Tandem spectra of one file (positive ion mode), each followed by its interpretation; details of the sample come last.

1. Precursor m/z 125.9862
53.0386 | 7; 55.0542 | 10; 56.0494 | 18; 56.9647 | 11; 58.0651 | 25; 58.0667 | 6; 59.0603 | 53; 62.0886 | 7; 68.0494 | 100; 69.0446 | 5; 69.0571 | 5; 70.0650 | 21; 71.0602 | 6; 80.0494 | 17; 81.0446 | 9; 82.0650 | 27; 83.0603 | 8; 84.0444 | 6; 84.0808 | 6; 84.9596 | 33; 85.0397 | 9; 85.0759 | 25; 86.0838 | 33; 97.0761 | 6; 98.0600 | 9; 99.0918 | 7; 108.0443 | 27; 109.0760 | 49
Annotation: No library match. No confident formula. The spectrum may be mixed. Observed at 737 s. Energy setting: 35.

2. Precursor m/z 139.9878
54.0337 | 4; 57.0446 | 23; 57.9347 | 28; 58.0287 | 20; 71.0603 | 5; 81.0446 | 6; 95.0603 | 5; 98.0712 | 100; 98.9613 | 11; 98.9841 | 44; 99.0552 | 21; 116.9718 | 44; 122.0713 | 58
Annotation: Reads as inorganic or metal-containing ion. This scan alone may not settle the call. Estimated probability 0.78. The spectrum may be mixed. Observed at 736 s. Energy setting: 35.

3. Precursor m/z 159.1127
55.9343 | 13; 70.0650 | 11 [C4H8N+ (loss of C3H7NO2)]; 72.9370 | 8; 73.0283 | 6 [C3H5O2+ (loss of C4H10N2)]; 76.9328 | 4; 88.0756 | 15 [C4H10NO+ (loss of C3H5NO)]; 90.9476 | 5; 96.9609 | 4; 98.0599 | 4 [C5H8NO+ (loss of C2H7NO)]; 113.1073 | 8 [C6H13N2+ (loss of CH2O2)]; 114.9714 | 10; 117.9595 | 4; 131.1179 | 100 [C6H15N2O+ (loss of CO)]; 135.9453 | 6; 159.1129 | 34 [C7H15N2O2+ (precursor)]
Annotation: Likely 4-(2-hydroxyethyl)piperazine-1-carbaldehyde, O=CN1CCN(CCO)CC1 (C7H14N2O2, [M+H]+). Estimated probability 0.71. The spectrum may be mixed. Observed at 736 s. Energy setting: 35.
Candidates for C7H14N2O2 [M+H]+, with the chance of each: 4-(2-hydroxyethyl)piperazine-1-carbaldehyde, O=CN1CCN(CCO)CC1: 71%; 1-(2-hydroxyethyl)-3-methylpiperazin-2-one, CC1NCCN(CCO)C1=O: 3%; not listed: 26%

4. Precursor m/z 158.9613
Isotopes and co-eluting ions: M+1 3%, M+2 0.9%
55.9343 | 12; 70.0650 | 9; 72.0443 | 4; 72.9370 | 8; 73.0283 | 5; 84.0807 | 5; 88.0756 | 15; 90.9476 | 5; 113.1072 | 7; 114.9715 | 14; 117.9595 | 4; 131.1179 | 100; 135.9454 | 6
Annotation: Reads as iron adduct ion (FeC3H5NO3+). This scan alone may not settle the call. Estimated probability 0.95. Observed at 737 s. Energy setting: 35.

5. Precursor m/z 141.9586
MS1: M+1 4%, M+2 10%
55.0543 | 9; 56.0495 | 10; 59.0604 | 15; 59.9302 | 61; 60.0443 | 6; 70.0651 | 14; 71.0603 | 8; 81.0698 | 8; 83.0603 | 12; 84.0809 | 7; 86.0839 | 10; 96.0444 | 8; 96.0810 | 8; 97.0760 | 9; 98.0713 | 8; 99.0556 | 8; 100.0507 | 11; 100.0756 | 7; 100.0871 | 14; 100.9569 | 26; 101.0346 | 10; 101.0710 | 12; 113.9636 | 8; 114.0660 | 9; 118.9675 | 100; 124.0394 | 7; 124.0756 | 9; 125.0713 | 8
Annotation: Reads as inorganic or metal-containing ion. This scan alone may not settle the call. Estimated probability 0.78. Observed at 736 s. Energy setting: 35.

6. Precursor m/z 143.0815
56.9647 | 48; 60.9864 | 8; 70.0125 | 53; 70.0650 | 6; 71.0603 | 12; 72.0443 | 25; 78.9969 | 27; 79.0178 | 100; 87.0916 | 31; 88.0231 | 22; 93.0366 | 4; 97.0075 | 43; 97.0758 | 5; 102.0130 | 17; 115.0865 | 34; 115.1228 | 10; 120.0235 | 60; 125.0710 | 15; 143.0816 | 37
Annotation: The ion is C6H11N2O2+. Much of the strong signal is not assigned to this ion. The spectrum may be mixed. Observed at 737 s. Energy setting: 35.

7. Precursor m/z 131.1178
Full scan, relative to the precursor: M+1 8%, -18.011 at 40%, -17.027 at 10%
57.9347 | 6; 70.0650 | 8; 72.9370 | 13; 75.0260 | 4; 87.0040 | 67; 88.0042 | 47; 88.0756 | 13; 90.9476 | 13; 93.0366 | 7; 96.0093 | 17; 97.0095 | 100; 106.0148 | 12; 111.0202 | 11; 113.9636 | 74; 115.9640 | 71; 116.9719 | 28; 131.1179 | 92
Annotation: Ion formula probably C6H15N2O+. This scan alone may not settle the call. Much of the strong signal is not assigned to this ion. Observed at 736 s. Energy setting: 35.

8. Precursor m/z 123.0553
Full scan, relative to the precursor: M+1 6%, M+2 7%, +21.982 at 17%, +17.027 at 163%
53.0385 | 3 [C4H5+ (loss of C2H2N2O)]; 56.9647 | 37; 61.0071 | 2; 70.0124 | 30; 78.0337 | 4 [C5H4N+ (loss of CH3NO)]; 79.0177 | 53 [C5H3O+ (loss of CH4N2)]; 80.0493 | 42 [C5H6N+ (loss of HNCO)]; 81.0697 | 4; 82.0525 | 2; 88.0230 | 13; 95.0490 | 2; 95.0602 | 4 [C5H7N2+ (loss of CO)]; 96.0442 | 18 [C5H6NO+ (loss of HCN)]; 100.0242 | 3; 123.0552 | 100 [C6H7N2O+ (precursor)]
Annotation: Likely Nicotinamide, NC(=O)c1cccnc1 (C6H6N2O, [M+H]+). Estimated probability 0.74. Observed at 739 s. Energy setting: 35.
Candidates for C6H6N2O [M+H]+, with the chance of each: Nicotinamide, NC(=O)c1cccnc1: 74%; not listed: 26%

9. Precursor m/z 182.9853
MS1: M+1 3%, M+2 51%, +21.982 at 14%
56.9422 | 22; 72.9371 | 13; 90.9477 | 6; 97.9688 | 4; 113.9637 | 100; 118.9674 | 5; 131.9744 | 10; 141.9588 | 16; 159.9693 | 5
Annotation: Reads as inorganic or metal-containing ion. Estimated probability 0.80. Observed at 738 s. Energy setting: 35.

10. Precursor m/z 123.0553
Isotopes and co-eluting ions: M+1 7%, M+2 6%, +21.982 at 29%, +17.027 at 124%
53.0385 | 5 [C4H5+ (loss of C2H2N2O)]; 56.9647 | 63; 61.0072 | 5; 70.0125 | 48; 78.0338 | 4 [C5H4N+ (loss of CH3NO)]; 79.0178 | 91 [C5H3O+ (loss of CH4N2)]; 80.0494 | 42 [C5H6N+ (loss of HNCO)]; 88.0231 | 20; 96.0443 | 16 [C5H6NO+ (loss of HCN)]; 123.0553 | 100 [C6H7N2O+ (precursor)]
Annotation: Likely Nicotinamide, NC(=O)c1cccnc1 (C6H6N2O, [M+H]+). Likely class: Pyridines and derivatives. Estimated probability 0.74. Observed at 735 s. Energy setting: 35.
Candidates for C6H6N2O [M+H]+, with the chance of each: Nicotinamide, NC(=O)c1cccnc1: 74%; not listed: 26%

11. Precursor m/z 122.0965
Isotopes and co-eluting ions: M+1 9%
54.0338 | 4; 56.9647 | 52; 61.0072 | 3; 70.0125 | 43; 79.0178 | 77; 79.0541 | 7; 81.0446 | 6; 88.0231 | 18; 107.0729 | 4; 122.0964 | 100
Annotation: The ion is C8H12N+. Much of the strong signal is not assigned to this ion. Observed at 736 s. Energy setting: 35.

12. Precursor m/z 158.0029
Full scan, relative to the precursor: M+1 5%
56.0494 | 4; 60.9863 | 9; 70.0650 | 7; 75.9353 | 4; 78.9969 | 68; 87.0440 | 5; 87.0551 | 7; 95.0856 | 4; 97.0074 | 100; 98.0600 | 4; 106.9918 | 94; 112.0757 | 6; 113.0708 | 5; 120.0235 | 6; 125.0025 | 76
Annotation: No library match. No confident formula. Observed at 738 s. Energy setting: 35.

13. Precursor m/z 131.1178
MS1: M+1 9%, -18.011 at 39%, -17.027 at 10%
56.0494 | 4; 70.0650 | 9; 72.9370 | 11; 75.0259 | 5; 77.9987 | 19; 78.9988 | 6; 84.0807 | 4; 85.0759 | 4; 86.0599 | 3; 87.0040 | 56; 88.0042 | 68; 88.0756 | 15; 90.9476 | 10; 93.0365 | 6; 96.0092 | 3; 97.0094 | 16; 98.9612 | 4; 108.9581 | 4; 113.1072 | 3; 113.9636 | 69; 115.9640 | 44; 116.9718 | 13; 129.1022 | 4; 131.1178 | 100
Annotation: Ion formula probably C6H15N2O+. May be an in-source fragment. Much of the strong signal is not assigned to this ion. Observed at 739 s. Energy setting: 35.

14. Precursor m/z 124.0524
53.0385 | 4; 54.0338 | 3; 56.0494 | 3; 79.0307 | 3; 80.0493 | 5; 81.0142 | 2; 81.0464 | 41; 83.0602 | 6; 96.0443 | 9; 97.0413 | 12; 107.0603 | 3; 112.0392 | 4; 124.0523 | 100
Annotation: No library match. Candidate ion formulas, none certain: C3H11NO2P+ 0.14. Mass differences fit HNCO to 81.0464. By mass alone: 96.0443 C5H6NO+, 80.0493 C5H6N+, 56.0494 C3H6N+, 54.0338 C3H4N+, 53.0385 C4H5+. The spectrum may be mixed. Observed at 735 s. Energy setting: 35.

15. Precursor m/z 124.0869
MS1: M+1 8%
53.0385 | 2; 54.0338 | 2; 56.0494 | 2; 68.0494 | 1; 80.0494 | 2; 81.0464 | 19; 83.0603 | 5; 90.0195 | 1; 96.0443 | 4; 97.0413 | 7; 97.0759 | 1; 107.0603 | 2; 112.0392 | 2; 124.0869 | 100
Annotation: Likely formula C6H9N3 ([M+H]+, ion C6H10N3+). Observed at 738 s. Energy setting: 35.

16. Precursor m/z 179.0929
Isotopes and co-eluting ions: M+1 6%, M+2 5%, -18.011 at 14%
55.9344 | 5; 68.0493 | 11 [C4H6N+ (loss of C4H5N3O)]; 69.0446 | 9 [C3H5N2+ (loss of C5H6N2O)]; 95.0602 | 32 [C5H7N2+ (loss of C3H4N2O)]; 97.0394 | 5 [C4H5N2O+ (loss of C4H6N2)]; 109.9689 | 6; 110.0710 | 8 [C5H8N3+ (loss of C3H3NO)]; 114.9484 | 4; 114.9714 | 6; 120.0555 | 8 [C6H6N3+ (loss of C2H5NO)]; 127.9796 | 7; 137.0821 | 100 [C6H9N4+ (loss of C2H2O)]; 161.0821 | 5 [C8H9N4+ (loss of H2O)]; 179.0928 | 20 [C8H11N4O+ (precursor)]
Annotation: Likely formula C8H10N4O ([M+H]+, ion C8H11N4O+). Estimated probability 0.88. Observed at 738 s. Energy setting: 35.

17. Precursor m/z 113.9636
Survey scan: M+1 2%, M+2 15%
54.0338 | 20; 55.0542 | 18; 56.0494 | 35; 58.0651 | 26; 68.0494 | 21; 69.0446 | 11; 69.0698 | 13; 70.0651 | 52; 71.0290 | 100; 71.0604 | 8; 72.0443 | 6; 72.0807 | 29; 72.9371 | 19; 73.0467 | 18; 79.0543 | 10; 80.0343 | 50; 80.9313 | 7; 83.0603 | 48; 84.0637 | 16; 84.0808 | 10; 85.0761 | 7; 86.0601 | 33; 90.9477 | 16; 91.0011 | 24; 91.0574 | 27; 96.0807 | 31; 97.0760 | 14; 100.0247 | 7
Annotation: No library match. No confident formula. Observed at 738 s. Energy setting: 35.

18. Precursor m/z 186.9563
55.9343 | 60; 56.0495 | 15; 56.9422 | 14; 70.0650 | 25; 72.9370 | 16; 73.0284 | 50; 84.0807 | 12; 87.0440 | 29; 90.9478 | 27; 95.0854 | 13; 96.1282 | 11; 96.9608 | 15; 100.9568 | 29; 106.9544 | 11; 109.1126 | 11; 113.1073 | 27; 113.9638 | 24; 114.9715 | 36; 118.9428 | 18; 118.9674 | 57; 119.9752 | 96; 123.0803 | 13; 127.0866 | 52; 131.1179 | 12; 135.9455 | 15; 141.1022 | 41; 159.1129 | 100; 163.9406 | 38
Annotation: Reads as inorganic or metal-containing ion. Estimated probability 0.80. Observed at 737 s. Energy setting: 35.

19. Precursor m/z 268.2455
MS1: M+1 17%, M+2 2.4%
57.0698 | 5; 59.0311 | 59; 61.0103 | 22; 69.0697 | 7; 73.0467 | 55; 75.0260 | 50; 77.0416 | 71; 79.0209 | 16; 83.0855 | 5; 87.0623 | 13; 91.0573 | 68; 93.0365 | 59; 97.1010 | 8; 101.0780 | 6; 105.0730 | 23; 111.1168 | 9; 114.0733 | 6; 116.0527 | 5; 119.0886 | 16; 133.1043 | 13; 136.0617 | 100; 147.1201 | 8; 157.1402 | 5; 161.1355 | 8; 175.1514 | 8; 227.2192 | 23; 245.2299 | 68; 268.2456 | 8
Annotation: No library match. No confident formula. By mass alone: 57.0698 C4H9+. Observed at 738 s. Energy setting: 35.

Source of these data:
Source: Homo sapiens
MS platform: Thermo Orbitrap Fusion Lumos Tribrid
Study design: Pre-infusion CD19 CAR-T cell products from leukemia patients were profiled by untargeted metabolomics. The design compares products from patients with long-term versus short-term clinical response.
Material: pre-infusion CD19 CAR-T cells
Clinical group: leukemia
Method: reversed-phase positive mode
Sample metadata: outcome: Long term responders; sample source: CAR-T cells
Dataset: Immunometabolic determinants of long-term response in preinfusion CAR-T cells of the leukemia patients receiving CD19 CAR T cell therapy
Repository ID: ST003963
